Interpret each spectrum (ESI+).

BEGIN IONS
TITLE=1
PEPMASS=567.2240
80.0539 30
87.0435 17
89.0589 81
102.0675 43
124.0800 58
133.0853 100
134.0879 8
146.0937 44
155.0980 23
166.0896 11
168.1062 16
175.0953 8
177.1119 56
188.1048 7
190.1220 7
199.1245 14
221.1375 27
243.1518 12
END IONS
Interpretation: Fragments with one fitting formula: 89.0589 C4H9O2+, 87.0435 C4H7O2+. No confident formula. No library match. Retention time: 4.6 min.

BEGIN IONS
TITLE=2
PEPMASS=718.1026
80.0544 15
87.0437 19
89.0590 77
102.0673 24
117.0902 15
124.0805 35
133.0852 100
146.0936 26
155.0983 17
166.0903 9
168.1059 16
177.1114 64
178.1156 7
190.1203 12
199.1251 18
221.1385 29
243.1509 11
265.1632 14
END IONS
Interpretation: Fragments with one fitting formula: 89.0590 C4H9O2+, 87.0437 C4H7O2+. No confident formula. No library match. Retention time: 4.6 min.

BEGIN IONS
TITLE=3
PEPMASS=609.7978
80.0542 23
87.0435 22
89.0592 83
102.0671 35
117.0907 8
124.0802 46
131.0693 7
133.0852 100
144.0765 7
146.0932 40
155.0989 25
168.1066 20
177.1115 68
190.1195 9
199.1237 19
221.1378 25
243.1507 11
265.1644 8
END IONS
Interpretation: Fragments with one fitting formula: 89.0592 C4H9O2+, 87.0435 C4H7O2+. No confident formula. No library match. Retention time: 4.6 min.

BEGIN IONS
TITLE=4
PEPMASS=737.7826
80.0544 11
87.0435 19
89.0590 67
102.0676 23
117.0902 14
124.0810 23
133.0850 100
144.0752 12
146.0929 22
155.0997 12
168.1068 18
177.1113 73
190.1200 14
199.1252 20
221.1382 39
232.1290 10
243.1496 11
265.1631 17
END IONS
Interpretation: Fragments with one fitting formula: 89.0590 C4H9O2+, 87.0435 C4H7O2+. No confident formula. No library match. Retention time: 4.6 min.

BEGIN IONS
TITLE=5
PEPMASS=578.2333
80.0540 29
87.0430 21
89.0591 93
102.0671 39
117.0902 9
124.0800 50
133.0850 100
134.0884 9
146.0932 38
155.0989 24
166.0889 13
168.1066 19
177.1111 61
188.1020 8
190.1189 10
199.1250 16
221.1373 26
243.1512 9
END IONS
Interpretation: Fragments with one fitting formula: 89.0591 C4H9O2+, 87.0430 C4H7O2+. No confident formula. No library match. Retention time: 4.6 min.

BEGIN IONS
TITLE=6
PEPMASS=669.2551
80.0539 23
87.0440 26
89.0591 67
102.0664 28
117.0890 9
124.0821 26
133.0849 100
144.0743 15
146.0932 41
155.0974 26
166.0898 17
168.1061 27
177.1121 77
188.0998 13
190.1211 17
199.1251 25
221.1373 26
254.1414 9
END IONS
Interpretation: Fragments with one fitting formula: 89.0591 C4H9O2+, 87.0440 C4H7O2+. No confident formula. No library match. Retention time: 4.7 min.

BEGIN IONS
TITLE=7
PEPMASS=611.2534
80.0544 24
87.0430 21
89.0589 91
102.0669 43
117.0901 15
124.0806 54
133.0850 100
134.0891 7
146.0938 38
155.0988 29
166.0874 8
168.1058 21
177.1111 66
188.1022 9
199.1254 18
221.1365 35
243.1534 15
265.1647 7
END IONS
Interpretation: Fragments with one fitting formula: 89.0589 C4H9O2+, 87.0430 C4H7O2+. No confident formula. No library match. Retention time: 4.6 min.

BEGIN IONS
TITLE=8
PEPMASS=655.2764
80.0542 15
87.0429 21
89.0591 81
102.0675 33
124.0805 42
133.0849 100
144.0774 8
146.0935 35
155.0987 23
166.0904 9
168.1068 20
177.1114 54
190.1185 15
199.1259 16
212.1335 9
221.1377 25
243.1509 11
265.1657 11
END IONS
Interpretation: Fragments with one fitting formula: 89.0591 C4H9O2+, 87.0429 C4H7O2+. No confident formula. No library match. Retention time: 4.6 min.

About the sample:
Source: Homo sapiens
Acquired on: maXis impact HD
Study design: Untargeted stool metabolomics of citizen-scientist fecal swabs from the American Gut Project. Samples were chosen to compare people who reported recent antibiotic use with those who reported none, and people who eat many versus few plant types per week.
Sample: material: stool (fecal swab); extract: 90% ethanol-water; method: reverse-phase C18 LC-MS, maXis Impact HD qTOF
Dataset: American Gut Phase 1 - Metabolomics
Tags: human, stool, fecal, metabolome
Accession: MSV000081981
